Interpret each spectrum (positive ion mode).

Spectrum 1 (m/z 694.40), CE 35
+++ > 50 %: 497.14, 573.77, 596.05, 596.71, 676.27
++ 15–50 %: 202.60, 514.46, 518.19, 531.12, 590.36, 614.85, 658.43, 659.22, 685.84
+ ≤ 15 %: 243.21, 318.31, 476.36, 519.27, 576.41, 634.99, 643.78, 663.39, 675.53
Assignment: Ion formula probably C33H60NO14+. The call may need more than this one scan. RT = 36.1 min

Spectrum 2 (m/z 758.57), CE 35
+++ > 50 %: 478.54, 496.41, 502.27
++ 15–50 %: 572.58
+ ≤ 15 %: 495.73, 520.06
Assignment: Ion formula probably C42H81NO8P+. The call may need more than this one scan. RT = 36.1 min

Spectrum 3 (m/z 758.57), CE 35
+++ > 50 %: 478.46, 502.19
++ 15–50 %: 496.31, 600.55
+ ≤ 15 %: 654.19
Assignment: Ion formula probably C42H81NO8P+. The call may need more than this one scan. RT = 36.1 min

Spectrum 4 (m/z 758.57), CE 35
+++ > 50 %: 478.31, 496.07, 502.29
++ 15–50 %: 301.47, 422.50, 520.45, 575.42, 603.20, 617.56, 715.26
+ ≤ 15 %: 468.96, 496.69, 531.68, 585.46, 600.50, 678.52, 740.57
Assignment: Ion formula probably C42H81NO8P+. The call may need more than this one scan. RT = 36.2 min

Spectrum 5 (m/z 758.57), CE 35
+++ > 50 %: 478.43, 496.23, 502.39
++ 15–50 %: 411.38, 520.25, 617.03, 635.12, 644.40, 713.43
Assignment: Ion formula probably C42H81NO8P+. The call may need more than this one scan. RT = 36.2 min

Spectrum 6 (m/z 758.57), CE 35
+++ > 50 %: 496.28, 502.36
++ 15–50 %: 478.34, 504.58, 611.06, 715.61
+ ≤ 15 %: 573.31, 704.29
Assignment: Ion formula probably C42H81NO8P+. The call may need more than this one scan. RT = 36.2 min

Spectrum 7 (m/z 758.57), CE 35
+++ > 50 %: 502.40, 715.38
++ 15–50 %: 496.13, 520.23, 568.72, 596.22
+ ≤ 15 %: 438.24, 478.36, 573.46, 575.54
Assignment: Ion formula probably C42H81NO8P+. The call may need more than this one scan. RT = 36.3 min

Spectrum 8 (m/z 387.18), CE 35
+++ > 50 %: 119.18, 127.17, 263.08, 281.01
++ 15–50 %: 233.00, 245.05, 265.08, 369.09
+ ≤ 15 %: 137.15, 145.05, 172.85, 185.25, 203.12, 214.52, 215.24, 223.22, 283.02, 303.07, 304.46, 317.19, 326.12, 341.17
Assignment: Ion formula probably C22H27O6+. The call may need more than this one scan. RT = 36.3 min

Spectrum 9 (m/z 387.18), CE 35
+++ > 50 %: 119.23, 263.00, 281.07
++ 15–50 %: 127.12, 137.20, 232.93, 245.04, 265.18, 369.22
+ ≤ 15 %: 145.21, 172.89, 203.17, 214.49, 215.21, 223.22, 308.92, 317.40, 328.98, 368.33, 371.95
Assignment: Ion formula probably C22H27O6+. The call may need more than this one scan. RT = 36.3 min

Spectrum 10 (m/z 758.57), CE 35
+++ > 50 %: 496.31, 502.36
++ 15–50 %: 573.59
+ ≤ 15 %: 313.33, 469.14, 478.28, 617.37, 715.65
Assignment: Ion formula probably C42H81NO8P+. The call may need more than this one scan. RT = 36.3 min

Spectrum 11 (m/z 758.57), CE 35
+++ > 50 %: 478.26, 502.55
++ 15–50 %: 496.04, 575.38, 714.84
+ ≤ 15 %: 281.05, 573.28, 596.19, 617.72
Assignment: Ion formula probably C42H81NO8P+. The call may need more than this one scan. RT = 36.4 min

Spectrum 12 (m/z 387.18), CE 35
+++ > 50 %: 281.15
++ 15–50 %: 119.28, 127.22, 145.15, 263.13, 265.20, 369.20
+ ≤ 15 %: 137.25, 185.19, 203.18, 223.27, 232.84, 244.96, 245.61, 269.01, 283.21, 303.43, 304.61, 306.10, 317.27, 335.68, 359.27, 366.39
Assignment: Ion formula probably C22H27O6+. The call may need more than this one scan. RT = 36.4 min.
Chance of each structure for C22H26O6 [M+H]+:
Cc1ccc(C2OC3COC(c4ccc(C)cc4)OC3C(C(O)CO)O2)cc1 7%
Cc1ccc(COC2OC3COC(c4ccc(C)cc4)OC3C(O)C2O)cc1 3%
something else 90%

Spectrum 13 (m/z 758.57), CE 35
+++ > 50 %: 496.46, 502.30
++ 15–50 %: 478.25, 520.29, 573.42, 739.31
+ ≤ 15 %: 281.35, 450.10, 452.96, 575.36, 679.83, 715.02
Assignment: Ion formula probably C42H81NO8P+. The call may need more than this one scan. RT = 36.4 min

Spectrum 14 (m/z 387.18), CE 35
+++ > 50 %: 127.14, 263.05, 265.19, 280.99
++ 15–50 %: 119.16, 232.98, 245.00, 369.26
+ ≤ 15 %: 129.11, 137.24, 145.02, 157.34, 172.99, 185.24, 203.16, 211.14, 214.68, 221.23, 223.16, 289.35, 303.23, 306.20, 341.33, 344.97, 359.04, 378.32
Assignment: Ion formula probably C22H27O6+. The call may need more than this one scan. RT = 36.4 min

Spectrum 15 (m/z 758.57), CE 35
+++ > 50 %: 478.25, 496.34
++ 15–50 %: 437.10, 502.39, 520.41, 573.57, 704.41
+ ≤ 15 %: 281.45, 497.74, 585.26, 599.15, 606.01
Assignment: Ion formula probably C42H81NO8P+. The call may need more than this one scan. RT = 36.4 min

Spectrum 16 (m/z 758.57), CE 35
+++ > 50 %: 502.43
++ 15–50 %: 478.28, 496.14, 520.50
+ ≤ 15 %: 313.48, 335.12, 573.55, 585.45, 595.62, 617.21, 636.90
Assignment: Ion formula probably C42H81NO8P+. The call may need more than this one scan. RT = 36.5 min

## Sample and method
Species named by the depositors: Spinacia oleracea
Mass spectrometer: LTQ-FT (Thermo Fisher Scientific)
Sample metadata: organism: Spinacia oleracea; tissue: leaf; cultivar: Kurohaminstarland
Data set: Comparison of leaf metabolites among spinach varieties
